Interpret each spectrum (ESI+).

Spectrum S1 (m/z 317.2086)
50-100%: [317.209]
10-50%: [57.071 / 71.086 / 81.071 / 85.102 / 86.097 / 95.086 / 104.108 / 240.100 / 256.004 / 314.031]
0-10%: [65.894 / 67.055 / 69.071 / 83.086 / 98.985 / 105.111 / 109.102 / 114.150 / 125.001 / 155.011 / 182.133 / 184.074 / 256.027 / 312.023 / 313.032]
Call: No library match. No formula scored well. By mass alone: 109.102 C8H13+, 104.108 C5H14NO+, 95.086 C7H11+, 83.086 C6H11+, 81.071 C6H9+. RT 386 s.

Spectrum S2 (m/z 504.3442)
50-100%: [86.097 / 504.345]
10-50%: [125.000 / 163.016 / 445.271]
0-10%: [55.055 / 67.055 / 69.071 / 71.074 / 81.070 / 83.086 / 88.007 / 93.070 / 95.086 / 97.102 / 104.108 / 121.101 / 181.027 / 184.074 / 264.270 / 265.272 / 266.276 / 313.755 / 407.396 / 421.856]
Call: Ion formula probably C26H51NO6P+. Class: Glycerophospholipids. RT 387 s.
Fragment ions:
504.345: precursor
184.074: C5H15NO4P+
181.027: C5H10O5P+
163.016: C5H8O4P+
125.000: C2H6O4P+
104.108: C5H14NO+
95.086: C7H11+
86.097: C5H12N+
81.070: C6H9+
69.071: C5H9+
55.055: C4H7+

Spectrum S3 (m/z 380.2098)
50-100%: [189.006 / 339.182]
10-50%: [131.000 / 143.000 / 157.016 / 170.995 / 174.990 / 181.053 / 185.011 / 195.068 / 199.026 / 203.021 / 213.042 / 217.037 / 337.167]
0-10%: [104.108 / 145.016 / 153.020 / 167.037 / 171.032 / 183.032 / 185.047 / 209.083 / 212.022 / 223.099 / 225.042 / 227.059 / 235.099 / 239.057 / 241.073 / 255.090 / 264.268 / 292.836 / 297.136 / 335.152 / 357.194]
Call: Likely metal adduct ion. RT 388 s.

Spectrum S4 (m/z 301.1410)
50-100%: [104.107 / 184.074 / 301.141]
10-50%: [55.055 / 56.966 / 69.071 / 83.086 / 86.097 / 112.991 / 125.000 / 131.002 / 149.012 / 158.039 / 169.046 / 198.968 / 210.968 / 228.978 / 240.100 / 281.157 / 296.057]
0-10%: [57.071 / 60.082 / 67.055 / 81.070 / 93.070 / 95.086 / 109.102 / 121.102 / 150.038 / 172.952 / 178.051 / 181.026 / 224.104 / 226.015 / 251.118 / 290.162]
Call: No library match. No formula scored well. By mass alone: 121.102 C9H13+, 109.102 C8H13+, 104.107 C5H14NO+, 95.086 C7H11+, 93.070 C7H9+, 86.097 C5H12N+, 83.086 C6H11+, 81.070 C6H9+. RT 392 s.

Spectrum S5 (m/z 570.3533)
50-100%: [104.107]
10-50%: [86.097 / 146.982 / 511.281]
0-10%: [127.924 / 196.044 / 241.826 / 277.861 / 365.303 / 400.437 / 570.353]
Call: Tentatively the lipid LPC 20:2 (C28H54NO7P, [M+Na]+). RT 400 s.
Fragment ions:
570.353: precursor
511.281: C25H45NaO7P+ (loss of C3H9N)
146.982: C2H5NaO4P+
104.107: C5H14NO+
86.097: C5H12N+

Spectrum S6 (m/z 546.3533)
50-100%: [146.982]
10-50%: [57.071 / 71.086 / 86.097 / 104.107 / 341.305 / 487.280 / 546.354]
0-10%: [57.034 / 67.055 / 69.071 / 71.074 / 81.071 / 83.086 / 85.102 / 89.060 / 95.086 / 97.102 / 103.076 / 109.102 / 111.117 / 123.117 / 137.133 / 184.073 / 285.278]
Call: C26H54NNaO7P+; most likely C26H54NO7P as [M+Na]+. No structure assigned. Class: Glycerophospholipids. RT 410 s.
Fragment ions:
546.354: precursor
487.280: C23H45NaO7P+ (loss of C3H9N)
146.982: C2H5NaO4P+
109.102: C8H13+
104.107: C5H14NO+
97.102: C7H13+
95.086: C7H11+
86.097: C5H12N+
85.102: C6H13+
81.071: C6H9+
71.086: C5H11+
57.071: C4H9+

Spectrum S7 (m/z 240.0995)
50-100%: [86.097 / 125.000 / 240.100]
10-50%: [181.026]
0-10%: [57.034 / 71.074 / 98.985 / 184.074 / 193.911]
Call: [M]+ of C8H19NO5P; a weak lead is C[N+](C)(C)CCOP(=O)(O)OCCC=O or something close to it. Class: Organic phosphoric acids and derivatives. RT 411 s.
Fragment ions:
240.100: precursor
181.026: C5H10O5P+ (loss of C3H9N)
125.000: C2H6O4P+
86.097: C5H12N+
Ranked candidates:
Glycero-3-phosphocholine, C[N+](C)(C)CCOP(=O)([O-])OCC(O)CO as [M+H-H2O]+, p=0.30
C[N+](C)(C)CCOP(=O)(O)OCCC=O as [M]+, p=0.21
C[N+](C)(C)CCOP(=O)([O-])OCC1CO1 as [M+H]+, p=0.06
2-oxopropyl 2-(trimethylazaniumyl)ethyl phosphate, CC(=O)COP(=O)([O-])OCC[N+](C)(C)C as [M]+, p=0.06
something else, p=0.37

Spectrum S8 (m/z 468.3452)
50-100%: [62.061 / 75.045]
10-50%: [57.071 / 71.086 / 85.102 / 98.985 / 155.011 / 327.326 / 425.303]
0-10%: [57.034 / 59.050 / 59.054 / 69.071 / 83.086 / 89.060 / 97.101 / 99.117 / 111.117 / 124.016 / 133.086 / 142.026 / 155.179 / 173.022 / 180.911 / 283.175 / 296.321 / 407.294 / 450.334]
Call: Likely the lipid LPE O-18:0 (C23H50NO6P, [M+H]+). RT 415 s.
Fragment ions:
173.022: C3H10O6P+
155.011: C3H8O5P+
142.026: C2H9NO4P+
98.985: H4O4P+
97.101: C7H13+
85.102: C6H13+
75.045: C3H7O2+
71.086: C5H11+
62.061: C2H8NO+
57.071: C4H9+
57.034: C3H5O+

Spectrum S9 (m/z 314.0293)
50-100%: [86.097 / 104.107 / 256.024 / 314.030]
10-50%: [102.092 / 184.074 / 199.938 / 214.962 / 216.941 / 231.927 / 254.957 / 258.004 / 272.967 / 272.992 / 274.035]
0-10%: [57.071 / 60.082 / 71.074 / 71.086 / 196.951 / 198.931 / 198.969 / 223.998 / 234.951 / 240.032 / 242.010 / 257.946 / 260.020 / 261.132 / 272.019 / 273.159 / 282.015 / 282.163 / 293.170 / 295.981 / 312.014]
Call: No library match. No formula scored well. Neutral losses: C3H9N to 254.957. By mass alone: 104.107 C5H14NO+, 102.092 C5H12NO+, 86.097 C5H12N+. RT 418 s.

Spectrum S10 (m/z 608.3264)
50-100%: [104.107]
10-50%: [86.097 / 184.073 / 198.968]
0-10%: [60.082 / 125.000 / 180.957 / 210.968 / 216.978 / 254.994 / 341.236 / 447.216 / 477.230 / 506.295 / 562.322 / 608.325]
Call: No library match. No formula scored well. By mass alone: 104.107 C5H14NO+, 86.097 C5H12N+. RT 419 s.

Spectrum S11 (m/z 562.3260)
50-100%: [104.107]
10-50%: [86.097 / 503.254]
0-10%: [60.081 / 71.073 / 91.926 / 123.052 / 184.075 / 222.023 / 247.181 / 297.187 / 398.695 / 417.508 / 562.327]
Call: Tentatively the lipid LPC 18:0 (C26H54NO7P, [M+K]+). RT 420 s.
Fragment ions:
562.327: precursor
503.254: C23H45KO7P+ (loss of C3H9N)
104.107: C5H14NO+
86.097: C5H12N+

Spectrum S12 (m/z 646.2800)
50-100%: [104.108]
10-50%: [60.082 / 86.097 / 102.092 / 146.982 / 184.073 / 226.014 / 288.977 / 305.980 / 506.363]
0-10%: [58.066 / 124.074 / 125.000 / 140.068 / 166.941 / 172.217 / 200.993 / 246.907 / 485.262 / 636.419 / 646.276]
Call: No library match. No formula scored well. By mass alone: 104.108 C5H14NO+, 102.092 C5H12NO+, 86.097 C5H12N+. RT 422 s.

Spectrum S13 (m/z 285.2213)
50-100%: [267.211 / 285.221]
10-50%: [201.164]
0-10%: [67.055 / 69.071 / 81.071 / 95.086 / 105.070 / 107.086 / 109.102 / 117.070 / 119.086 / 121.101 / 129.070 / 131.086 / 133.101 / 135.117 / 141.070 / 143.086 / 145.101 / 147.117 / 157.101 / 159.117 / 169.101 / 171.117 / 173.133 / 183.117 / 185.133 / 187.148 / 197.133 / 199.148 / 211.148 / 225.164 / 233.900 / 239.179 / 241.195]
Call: Tentatively the lipid FA 20:5 (C20H30O2, [M+H-H2O]+). RT 433 s.
Fragment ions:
285.221: precursor
267.211: C20H27+ (loss of H2O)
241.195: C18H25+ (loss of C2H4O)
225.164: C17H21+ (loss of C3H8O)
211.148: C16H19+ (loss of C4H10O)
201.164: C15H21+ (loss of C5H8O)
199.148: C15H19+ (loss of C5H10O)
197.133: C15H17+ (loss of C5H12O)
187.148: C14H19+ (loss of C6H10O)
185.133: C14H17+
183.117: C14H15+
173.133: C13H17+
171.117: C13H15+
169.101: C13H13+
159.117: C12H15+
157.101: C12H13+
147.117: C11H15+
145.101: C11H13+
143.086: C11H11+
141.070: C11H9+
135.117: C10H15+
133.101: C10H13+
131.086: C10H11+
129.070: C10H9+
121.101: C9H13+
119.086: C9H11+
117.070: C9H9+
109.102: C8H13+
107.086: C8H11+
105.070: C8H9+
95.086: C7H11+
81.071: C6H9+
69.071: C5H9+
67.055: C5H7+

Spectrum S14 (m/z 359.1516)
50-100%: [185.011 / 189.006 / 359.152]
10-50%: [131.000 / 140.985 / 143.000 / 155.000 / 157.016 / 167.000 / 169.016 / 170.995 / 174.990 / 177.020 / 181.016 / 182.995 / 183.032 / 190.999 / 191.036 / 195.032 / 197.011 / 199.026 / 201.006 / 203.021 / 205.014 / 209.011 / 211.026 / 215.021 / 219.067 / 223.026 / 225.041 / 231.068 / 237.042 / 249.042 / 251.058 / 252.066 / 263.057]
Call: Likely metal adduct ion. RT 433 s.

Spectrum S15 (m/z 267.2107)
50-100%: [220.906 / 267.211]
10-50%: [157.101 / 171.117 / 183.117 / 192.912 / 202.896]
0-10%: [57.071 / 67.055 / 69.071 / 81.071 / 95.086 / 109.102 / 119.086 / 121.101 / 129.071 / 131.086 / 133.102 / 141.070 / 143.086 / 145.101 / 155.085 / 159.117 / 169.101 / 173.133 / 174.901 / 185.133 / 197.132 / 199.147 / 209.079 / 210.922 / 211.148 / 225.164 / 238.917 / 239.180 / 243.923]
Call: Ion formula C20H27+; adduct and structure open. This ion alone may not settle the call. RT 434 s.

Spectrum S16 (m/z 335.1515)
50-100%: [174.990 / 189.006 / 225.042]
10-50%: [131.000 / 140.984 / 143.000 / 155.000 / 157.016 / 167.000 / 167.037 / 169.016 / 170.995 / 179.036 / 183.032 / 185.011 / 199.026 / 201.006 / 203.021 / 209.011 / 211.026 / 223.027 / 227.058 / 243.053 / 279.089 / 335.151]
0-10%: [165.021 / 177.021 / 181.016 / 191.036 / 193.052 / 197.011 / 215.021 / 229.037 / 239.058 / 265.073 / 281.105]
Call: Probably not a sample metabolite as such: nickel adduct ion, NiC16H27N3O+. RT 436 s.

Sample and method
Study organism: Mus musculus
Acquired on: Q Exactive
Preparation in this study: Serum extracted with No Phree kit; C18 reversed-phase UHPLC on Thermo Q Exactive, positive polarity LC-MS/MS.
Sample: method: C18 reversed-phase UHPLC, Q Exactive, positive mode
Dataset: Lab Serum Samples - No Phree Kit 020520
Keywords: mouse, serum
